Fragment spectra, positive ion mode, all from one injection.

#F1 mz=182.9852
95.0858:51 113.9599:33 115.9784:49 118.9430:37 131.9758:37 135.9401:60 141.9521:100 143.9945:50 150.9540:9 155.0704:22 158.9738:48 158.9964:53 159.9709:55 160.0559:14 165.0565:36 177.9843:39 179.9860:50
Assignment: Reads as inorganic or metal-containing ion. A better scan would help confirm this. (p = 0.78). Elutes at 155 s.

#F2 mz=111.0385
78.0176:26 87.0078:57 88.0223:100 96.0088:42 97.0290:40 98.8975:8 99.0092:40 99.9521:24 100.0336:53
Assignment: Formula: undetermined. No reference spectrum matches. Elutes at 151 s.

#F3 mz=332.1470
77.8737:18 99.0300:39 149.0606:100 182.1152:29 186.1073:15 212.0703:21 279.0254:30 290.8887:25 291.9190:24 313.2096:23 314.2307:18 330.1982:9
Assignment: Tentative composition C18H22NO5+. A better scan would help confirm this. Elutes at 197 s.

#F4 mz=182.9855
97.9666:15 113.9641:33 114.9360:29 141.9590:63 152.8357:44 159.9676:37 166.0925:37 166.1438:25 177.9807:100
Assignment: Reads as inorganic or metal-containing ion. A better scan would help confirm this. (p = 0.77). Elutes at 148 s.

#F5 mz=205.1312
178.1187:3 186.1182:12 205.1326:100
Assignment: Tentative composition C10H18N2NaO+. A better scan would help confirm this. Elutes at 201 s.

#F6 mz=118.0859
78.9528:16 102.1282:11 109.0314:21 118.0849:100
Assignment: Tentative composition C5H12NO2+. A better scan would help confirm this. Elutes at 194 s.

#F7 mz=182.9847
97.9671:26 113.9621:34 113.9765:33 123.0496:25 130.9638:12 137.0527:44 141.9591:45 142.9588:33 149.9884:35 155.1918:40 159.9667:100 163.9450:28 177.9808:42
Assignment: Reads as inorganic or metal-containing ion. A better scan would help confirm this. (p = 0.78). Elutes at 166 s.

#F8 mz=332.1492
82.9483:48 105.0347:55[C7H5O+] 107.0704:46[C4H11O3+] 149.0379:38 149.0583:100[C9H9O2+ loss of C9H13NO3] 187.0143:44 272.1021:60 275.9425:22 284.9273:44 291.0266:39 315.2183:28
Assignment: Tentative composition C18H22NO5+. (p = 0.65). Elutes at 198 s.
Ranked candidates for C18H18O5 [M+NH4]+: Diethylene glycol dibenzoate, O=C(OCCOCCOC(=O)c1ccccc1)c1ccccc1 30% | none of these 70%

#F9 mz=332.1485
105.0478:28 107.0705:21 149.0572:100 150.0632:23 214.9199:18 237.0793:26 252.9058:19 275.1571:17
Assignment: Tentative composition C18H22NO5+. A better scan would help confirm this. Some main peaks are unassigned, so the spectrum may be mixed. Elutes at 162 s.

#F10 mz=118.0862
100.0257:13 101.0582:13[C5H9O2+ loss of NH3] 118.0865:100[C5H12NO2+ precursor]
Assignment: The ion is C5H12NO2+. (p = 0.99). Elutes at 206 s.

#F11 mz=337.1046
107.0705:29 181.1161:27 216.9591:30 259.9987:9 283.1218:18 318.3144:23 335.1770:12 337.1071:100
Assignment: Tentative composition C18H18NaO5+. Another ion of the same compound would help confirm this. Elutes at 172 s.

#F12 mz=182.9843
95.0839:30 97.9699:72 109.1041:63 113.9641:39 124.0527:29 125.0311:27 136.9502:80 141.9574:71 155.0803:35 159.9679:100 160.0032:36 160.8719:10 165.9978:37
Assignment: Reads as inorganic or metal-containing ion. A better scan would help confirm this. (p = 0.77). Elutes at 132 s.

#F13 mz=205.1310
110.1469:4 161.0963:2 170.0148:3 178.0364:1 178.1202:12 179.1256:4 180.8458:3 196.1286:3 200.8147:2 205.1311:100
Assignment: The ion is C10H18N2NaO+. Another ion of the same compound would help confirm this. Elutes at 202 s.

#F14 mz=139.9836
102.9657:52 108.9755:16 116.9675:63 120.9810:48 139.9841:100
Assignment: Reads as inorganic or metal-containing ion. (p = 0.80). Elutes at 127 s.

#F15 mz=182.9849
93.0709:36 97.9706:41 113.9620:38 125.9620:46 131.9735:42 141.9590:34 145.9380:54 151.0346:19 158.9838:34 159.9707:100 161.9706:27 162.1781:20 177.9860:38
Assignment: Reads as inorganic or metal-containing ion. A better scan would help confirm this. (p = 0.77). Elutes at 158 s.

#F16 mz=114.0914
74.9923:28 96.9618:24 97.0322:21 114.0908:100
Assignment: Tentative composition C6H12NO+. Elutes at 134 s.

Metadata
Mass spectrometer: maXis
Sample: run type: blank; method: C18 positive ESI, maXis Q-TOF
Dataset: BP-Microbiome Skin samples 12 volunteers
